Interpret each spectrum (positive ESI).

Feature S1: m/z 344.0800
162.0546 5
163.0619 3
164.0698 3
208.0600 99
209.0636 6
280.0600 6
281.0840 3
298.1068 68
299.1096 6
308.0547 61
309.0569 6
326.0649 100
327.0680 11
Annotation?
Tentative composition C17H15ClN3O3+. Retention 4.4 min.

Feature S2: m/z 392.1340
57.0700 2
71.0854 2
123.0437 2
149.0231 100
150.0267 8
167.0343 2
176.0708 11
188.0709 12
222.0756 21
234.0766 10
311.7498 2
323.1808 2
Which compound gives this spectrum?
Ranked ion formulas (unconfirmed): C19H22NO8+, score 0.88. Assuming C19H22NO8+: fragments: 234.0766 C12H12NO4+, 222.0756 C11H12NO4+, 188.0709 C11H10NO2+, 176.0708 C10H10NO2+, 149.0231 C8H5O3+. Retention 4.5 min.

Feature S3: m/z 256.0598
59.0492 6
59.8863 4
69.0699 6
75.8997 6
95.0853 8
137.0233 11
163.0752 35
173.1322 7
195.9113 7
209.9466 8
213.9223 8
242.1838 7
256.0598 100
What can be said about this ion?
Fragments with one fitting formula: 69.0699 C5H9+, 59.0492 C3H7O+. Retention 4.5 min.

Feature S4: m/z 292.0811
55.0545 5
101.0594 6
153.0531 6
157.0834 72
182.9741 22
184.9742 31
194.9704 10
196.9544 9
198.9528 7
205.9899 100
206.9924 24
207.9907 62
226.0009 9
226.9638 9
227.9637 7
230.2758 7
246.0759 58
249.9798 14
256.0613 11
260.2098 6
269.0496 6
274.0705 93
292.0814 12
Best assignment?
Tentative composition C14H14NO6+. Much of the strong signal is not assigned to this ion. Retention 4.5 min.

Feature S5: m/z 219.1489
72.0807 18 C4H10N+ loss of C9H9NO
89.0596 4
103.0542 4
131.0490 100 C9H7O+ loss of C4H12N2
132.0523 6
192.0653 22
202.1224 89 C13H16NO+ loss of NH3
203.1257 8
219.1492 15 precursor
What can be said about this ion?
[M+H]+ of C13H18N2O; best candidate, uncertain: Cinnamoyl putrescin, NCCCCNC(=O)C=Cc1ccccc1. Retention 4.5 min.
Possible structures for C13H18N2O [M+H]+ (probability): Cinnamoyl putrescin, NCCCCNC(=O)C=Cc1ccccc1: 66%; none of these: 34%

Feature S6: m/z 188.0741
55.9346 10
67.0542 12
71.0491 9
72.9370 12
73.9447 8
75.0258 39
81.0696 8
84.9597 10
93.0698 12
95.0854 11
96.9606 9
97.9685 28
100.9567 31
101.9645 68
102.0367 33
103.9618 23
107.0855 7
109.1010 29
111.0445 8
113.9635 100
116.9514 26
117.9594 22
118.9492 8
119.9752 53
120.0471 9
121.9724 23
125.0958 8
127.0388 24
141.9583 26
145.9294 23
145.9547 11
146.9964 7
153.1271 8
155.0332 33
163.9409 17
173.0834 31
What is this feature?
Fragments with one fitting formula: 111.0445 C6H7O2+, 109.1010 C8H13+, 107.0855 C8H11+, 95.0854 C7H11+, 93.0698 C7H9+, 81.0696 C6H9+, 67.0542 C5H7+. Retention 4.6 min.

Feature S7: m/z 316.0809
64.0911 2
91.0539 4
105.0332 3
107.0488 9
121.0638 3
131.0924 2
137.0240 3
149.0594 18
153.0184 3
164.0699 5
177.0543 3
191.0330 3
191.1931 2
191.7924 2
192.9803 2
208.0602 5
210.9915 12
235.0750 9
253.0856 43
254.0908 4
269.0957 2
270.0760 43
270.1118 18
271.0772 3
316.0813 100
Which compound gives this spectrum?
Tentative composition C16H14NO6+. Retention 4.6 min.

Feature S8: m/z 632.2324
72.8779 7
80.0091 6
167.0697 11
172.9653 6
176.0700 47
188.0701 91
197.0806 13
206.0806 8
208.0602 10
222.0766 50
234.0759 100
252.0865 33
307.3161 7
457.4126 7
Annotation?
Ranked ion formulas (unconfirmed): C31H38NO13+, score 0.49. Retention 4.7 min.

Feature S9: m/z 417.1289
65.0955 3
68.9956 3
74.9209 3
90.0262 3
151.0386 48 C8H7O3+
162.0551 18 C9H8NO2+
191.0330 4 C10H7O4+
208.0603 100 C10H10NO4+
225.0761 16 C11H13O5+ loss of C9H8N2O3
258.2094 4
363.3990 5
382.0486 4
Identity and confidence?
C20H21N2O8+; most likely C20H20N2O8 as [M+H]+. No structure assigned. Retention 4.7 min.

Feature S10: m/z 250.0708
118.0776 26 C9H10+•
119.0809 4
120.0567 15 C8H8O+•
133.0644 2
133.1008 2
149.0233 11 C8H5O3+ loss of C4H7NO2
160.1243 6
161.0959 93
162.0992 19
163.0749 4 C10H11O2+ loss of C2HNO3
176.1194 6
204.0652 98 C11H10NO3+ loss of CH2O2
205.0691 5
222.0757 13 C11H12NO4+ loss of CO
232.0601 48 C12H10NO4+ loss of H2O
233.0643 4
250.0706 100 precursor
What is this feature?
C12H12NO5+; most likely C12H11NO5 as [M+H]+. No structure assigned. Retention 4.7 min.

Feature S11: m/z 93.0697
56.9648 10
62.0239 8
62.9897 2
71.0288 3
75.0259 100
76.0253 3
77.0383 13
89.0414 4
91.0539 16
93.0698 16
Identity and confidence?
The ion is C7H9+. Much of the strong signal is not assigned to this ion. Retention 4.8 min.

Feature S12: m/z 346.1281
75.0260 31
93.0363 2
117.0728 5
137.0594 7 C8H9O2+
151.0751 4
162.0546 13 C9H8NO2+ loss of C9H12O4
176.0704 2
208.0601 100 C10H10NO4+ loss of C8H10O2
209.0635 8
251.0698 6 C16H11O3+ loss of C2H9NO3
283.0955 6 C17H15O4+ loss of CH5NO2
286.2191 15
300.1225 4 C17H18NO4+ loss of CH2O2
304.2299 8
311.0897 2
327.0687 3
346.1267 3 precursor
Best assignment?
Tentatively COc1ccc(CC2NC(C(=O)O)Cc3cc(O)c(O)cc32)cc1O or a related isomer (C18H19NO6, [M+H]+). Class: Isoquinolines and derivatives. Retention 4.8 min.
Possible structures for C18H19NO6 [M+H]+ (probability): COc1ccc(CC2NC(C(=O)O)Cc3cc(O)c(O)cc32)cc1O: 22%; COc1cc(CC2NC(C(=O)O)Cc3cc(O)c(O)cc32)ccc1O: 9%; COc1ccc(CC2(C(=O)O)NCCc3cc(O)c(O)cc32)cc1O: 4%; none of these: 65%

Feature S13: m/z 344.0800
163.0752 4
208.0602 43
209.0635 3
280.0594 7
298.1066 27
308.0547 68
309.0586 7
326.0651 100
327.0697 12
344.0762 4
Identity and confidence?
Tentative composition C17H15ClN3O3+. Retention 4.9 min.

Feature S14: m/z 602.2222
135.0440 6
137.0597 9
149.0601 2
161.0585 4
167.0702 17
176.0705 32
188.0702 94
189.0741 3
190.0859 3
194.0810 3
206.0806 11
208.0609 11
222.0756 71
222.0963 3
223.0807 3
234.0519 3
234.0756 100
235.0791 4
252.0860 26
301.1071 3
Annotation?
Ranked ion formulas (unconfirmed): C30H36NO12+, score 0.46. Retention 5.0 min.

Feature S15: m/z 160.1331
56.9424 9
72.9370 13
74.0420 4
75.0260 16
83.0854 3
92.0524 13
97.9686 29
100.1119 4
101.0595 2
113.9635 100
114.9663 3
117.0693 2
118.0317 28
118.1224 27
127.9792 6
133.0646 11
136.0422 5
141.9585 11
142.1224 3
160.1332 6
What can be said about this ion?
The ion is C8H18NO2+. Much of the strong signal is not assigned to this ion. Retention 5.0 min.

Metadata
Listed for the study as a whole: Bacteria, Fungi
Instrument: Q Exactive Plus
Preparation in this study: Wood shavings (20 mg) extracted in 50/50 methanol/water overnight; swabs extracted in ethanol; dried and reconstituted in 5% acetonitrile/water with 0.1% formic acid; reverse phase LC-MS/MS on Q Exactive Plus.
Study design: Thirty wood species were naturally inoculated, wetted and held at high humidity to study how wood extractive chemistry relates to microbial growth. Wood shavings and surface swab extracts were profiled by reverse phase LC-MS/MS.
Method: reverse phase LC-MS/MS, Q Exactive Plus
Material: wood shavings extract
Extract: 50% methanol soak
Study: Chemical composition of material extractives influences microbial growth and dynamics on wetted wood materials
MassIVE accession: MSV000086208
